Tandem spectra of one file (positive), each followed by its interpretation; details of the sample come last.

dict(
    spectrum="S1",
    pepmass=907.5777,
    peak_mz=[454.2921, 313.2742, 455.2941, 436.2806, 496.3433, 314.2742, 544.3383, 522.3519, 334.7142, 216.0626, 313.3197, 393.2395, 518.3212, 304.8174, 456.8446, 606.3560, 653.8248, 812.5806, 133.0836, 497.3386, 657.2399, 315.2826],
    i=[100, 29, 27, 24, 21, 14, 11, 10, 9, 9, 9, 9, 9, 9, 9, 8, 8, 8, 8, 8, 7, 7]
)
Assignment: Tentative composition C42H89N2O14P2+. Estimated probability 0.79. It comes off at 6.8 min.
Peaks:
  522.3519 = C26H53NO7P+
  436.2806 = C21H43NO6P+
  313.3197 = C19H41N2O+
  313.2742 = C19H37O3+
  216.0626 = C5H15NO6P+

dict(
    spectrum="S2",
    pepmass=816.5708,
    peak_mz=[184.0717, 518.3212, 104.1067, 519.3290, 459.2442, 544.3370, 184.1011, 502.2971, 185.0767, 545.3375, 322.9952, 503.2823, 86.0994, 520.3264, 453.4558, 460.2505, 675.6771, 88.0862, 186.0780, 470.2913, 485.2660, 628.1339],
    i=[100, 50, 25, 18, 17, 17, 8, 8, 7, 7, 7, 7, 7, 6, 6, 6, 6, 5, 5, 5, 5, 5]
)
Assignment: A weak lead: PC 36:3;O2, C44H82NO10P, [M+H]+. This scan alone may not settle the call. Estimated probability 0.58. It comes off at 6.8 min.
Peaks:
  544.3370 = C28H51NO7P+
  520.3264 = C22H51NO10P+
  519.3290 = C23H52O10P+
  485.2660 = C25H42O7P+
  184.0717 = C9H12O4+•
  104.1067 = C5H14NO+

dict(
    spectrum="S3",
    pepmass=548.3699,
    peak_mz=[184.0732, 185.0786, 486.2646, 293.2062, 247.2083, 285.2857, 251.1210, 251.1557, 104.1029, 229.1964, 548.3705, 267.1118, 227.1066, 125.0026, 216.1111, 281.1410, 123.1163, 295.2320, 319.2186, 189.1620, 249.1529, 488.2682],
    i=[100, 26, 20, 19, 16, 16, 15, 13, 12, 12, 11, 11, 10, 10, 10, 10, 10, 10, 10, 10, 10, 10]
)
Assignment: Tentative composition C28H55NO7P+. This scan alone may not settle the call. It comes off at 7.1 min.

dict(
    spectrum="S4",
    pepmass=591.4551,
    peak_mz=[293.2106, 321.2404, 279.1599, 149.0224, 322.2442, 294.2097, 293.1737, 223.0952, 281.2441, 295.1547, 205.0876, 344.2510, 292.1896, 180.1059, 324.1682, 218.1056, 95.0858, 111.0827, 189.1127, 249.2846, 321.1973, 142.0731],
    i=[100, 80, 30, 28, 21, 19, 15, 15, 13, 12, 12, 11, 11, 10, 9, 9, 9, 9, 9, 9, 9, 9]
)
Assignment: By mass alone: 95.0858 C7H11+. It comes off at 7.2 min.

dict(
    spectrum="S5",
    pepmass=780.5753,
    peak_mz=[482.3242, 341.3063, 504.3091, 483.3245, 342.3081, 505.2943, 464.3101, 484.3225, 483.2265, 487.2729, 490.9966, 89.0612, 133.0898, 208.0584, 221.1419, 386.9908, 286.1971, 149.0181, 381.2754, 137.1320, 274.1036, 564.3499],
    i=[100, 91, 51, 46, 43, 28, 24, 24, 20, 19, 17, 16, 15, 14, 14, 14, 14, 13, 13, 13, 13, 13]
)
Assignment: Tentative composition C41H83NO10P+. This spectrum alone may not be enough to confirm it. It comes off at 7.4 min.

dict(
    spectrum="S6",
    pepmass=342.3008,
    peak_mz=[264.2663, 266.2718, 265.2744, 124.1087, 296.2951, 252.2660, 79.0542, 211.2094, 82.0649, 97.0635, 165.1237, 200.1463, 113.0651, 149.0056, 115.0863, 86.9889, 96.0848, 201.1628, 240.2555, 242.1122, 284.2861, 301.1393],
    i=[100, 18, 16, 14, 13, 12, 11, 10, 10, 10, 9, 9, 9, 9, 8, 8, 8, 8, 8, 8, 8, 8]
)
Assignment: Ion formula C20H40NO3+; adduct and structure open. It comes off at 7.5 min.

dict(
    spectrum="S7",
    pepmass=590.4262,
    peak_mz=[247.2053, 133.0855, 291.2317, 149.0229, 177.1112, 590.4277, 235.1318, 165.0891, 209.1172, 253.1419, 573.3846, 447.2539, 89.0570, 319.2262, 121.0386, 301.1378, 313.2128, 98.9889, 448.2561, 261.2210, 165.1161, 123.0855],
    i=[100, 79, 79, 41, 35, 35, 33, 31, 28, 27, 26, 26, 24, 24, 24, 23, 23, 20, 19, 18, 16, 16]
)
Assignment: Tentative composition C31H60NO9+. Likely class: Phenol ethers. Estimated probability 0.74. It comes off at 7.5 min.
Peaks:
  590.4277 = C31H60NO9+ precursor
  448.2561 = C21H38NO9+
  319.2262 = C20H31O3+
  291.2317 = C19H31O2+
  261.2210 = C18H29O+
  253.1419 = C14H21O4+
  247.2053 = C17H27O+
  235.1318 = C14H19O3+
  209.1172 = C12H17O3+
  149.0229 = C8H5O3+

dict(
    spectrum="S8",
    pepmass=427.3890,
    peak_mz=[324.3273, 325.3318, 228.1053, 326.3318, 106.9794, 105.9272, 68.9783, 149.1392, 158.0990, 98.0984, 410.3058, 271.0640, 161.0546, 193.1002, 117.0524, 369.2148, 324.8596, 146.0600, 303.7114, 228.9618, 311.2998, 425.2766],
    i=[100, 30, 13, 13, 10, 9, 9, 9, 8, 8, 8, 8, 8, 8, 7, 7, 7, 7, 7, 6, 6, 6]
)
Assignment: Tentative composition C25H51N2O3+. Estimated probability 0.57. It comes off at 7.5 min.
Peaks:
  324.3273 = C21H42NO+
Ranked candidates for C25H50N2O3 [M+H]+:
  carboxymethyl-dimethyl-[3-(octadecanoylamino)propyl]azanium, CCCCCCCCCCCCCCCCCC(=O)NCCC[N+](C)(C)CC(=O)[O-] 0.37
  CC(C)CCCCCCCCCCCCCCC(=O)NCCC[N+](C)(C)CC(=O)[O-] 0.03
  none of these 0.60

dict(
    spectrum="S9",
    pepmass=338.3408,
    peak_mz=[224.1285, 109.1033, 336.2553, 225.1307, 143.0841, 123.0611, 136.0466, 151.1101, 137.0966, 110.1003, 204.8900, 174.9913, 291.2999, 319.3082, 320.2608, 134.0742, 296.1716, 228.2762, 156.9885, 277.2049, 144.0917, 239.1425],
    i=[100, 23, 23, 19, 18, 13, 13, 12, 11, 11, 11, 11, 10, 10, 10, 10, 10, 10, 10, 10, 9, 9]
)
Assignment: By mass alone: 137.0966 C9H13O+. It comes off at 8.4 min.

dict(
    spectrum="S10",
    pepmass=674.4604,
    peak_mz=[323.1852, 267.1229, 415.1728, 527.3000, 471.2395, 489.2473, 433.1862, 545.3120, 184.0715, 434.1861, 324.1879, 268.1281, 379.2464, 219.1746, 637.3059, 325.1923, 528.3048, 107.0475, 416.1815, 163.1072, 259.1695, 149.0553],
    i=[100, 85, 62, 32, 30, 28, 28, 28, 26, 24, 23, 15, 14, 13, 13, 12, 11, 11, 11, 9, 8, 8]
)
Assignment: C39H64NO8+; most likely C39H60O8 as [M+NH4]+. No structure assigned. Estimated probability 0.76. It comes off at 8.6 min.
Peaks:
  545.3120 = C31H45O8+
  489.2473 = C27H37O8+
  433.1862 = C23H29O8+
  416.1815 = C23H28O7+•
  379.2464 = C22H35O5+
  323.1852 = C18H27O5+
  267.1229 = C14H19O5+
  259.1695 = C17H23O2+
  219.1746 = C15H23O+
Ranked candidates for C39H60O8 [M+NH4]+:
  CC(C)(C)c1cc(CCC(=O)OCC(CO)(CO)COC(=O)CCc2cc(C(C)(C)C)c(O)c(C(C)(C)C)c2)cc(C(C)(C)C)c1O 0.54
  none of these 0.46

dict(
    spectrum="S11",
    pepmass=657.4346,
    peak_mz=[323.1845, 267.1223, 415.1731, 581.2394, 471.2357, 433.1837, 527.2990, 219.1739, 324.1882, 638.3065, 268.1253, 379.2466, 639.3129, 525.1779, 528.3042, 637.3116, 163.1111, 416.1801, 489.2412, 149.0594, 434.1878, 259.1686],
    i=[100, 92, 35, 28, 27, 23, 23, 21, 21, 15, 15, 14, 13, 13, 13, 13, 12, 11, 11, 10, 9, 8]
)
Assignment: Tentatively CC(C)(C)c1cc(CCC(=O)OCC(CO)(CO)COC(=O)CCc2cc(C(C)(C)C)c(O)c(C(C)(C)C)c2)cc(C(C)(C)C)c1O or a related isomer (C39H60O8, [M+H]+). Likely class: Benzene and substituted derivatives. Estimated probability 0.52. It comes off at 8.6 min.
Peaks:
  528.3042 = C31H44O7+•
  527.2990 = C31H43O7+
  471.2357 = C27H35O7+
  433.1837 = C23H29O8+
  416.1801 = C23H28O7+•
  415.1731 = C23H27O7+
  379.2466 = C22H35O5+
  323.1845 = C18H27O5+
  267.1223 = C14H19O5+
  259.1686 = C17H23O2+
  219.1739 = C15H23O+
  163.1111 = C11H15O+
  149.0594 = C9H9O2+
Ranked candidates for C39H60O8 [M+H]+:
  CC(C)(C)c1cc(CCC(=O)OCC(CO)(CO)COC(=O)CCc2cc(C(C)(C)C)c(O)c(C(C)(C)C)c2)cc(C(C)(C)C)c1O 0.41
  CC(C)(C)c1cc(CCC(=O)OCC(C)(COC(=O)CCc2cc(C(C)(C)C)c(O)c(C(C)(C)C)c2)C(O)O)cc(C(C)(C)C)c1O 0.07
  none of these 0.52

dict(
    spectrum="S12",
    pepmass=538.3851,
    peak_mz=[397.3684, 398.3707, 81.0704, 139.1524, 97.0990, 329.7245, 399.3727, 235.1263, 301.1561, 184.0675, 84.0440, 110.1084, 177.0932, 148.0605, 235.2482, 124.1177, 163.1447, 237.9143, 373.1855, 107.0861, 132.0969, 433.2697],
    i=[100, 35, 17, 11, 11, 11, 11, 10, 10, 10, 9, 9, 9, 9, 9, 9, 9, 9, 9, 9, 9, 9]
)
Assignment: Tentative composition C27H57NO7P+. Likely class: Glycerophospholipids. Estimated probability 0.81. It comes off at 8.7 min.
Peaks:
  397.3684 = C25H49O3+
  148.0605 = C5H10NO4+
  107.0861 = C8H11+
  84.0440 = C4H6NO+
  81.0704 = C6H9+

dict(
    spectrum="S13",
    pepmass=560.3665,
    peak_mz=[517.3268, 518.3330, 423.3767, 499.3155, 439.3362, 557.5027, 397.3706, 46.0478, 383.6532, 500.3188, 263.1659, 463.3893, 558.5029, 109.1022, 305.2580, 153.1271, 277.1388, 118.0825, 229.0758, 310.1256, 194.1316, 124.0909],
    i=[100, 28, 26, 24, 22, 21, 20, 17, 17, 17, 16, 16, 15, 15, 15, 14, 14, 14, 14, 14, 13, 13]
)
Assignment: Tentative composition C27H56NNaO7P+. This scan alone may not settle the call. It comes off at 9.0 min.

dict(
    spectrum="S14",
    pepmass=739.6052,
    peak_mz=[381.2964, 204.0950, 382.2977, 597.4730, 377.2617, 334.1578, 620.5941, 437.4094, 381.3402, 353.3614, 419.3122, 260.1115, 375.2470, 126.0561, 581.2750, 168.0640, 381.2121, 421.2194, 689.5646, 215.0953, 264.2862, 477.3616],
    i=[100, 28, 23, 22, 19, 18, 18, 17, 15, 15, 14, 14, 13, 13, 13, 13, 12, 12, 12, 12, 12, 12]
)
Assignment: Ion formula C42H84NaO8+; adduct and structure open. This scan alone may not settle the call. Much of the strong signal is not assigned to this ion. It comes off at 9.2 min.

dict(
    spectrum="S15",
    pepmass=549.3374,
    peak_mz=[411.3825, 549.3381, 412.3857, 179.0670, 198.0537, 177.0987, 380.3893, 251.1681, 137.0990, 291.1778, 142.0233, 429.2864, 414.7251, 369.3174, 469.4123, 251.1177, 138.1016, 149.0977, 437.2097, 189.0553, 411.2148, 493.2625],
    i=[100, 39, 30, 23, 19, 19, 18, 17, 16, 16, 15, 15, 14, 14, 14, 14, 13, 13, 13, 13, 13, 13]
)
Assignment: By mass alone: 138.1016 C7H12N3+. It comes off at 9.5 min.

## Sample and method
Study organism: Pseudomonas aeruginosa group
Acquired on: maXis
Study design: Sputum samples from people with cystic fibrosis, healthy controls and a control group were grown in artificial media mimicking the CF lung at different pH values. The design tests how medium pH affects the metabolome of the resulting cultures. Raw sputum samples are also included.
Material: sputum culture in artificial CF medium
Setting: pH 8.5
Dataset: WinCF pH Experiments
Tags: cystic fibrosis
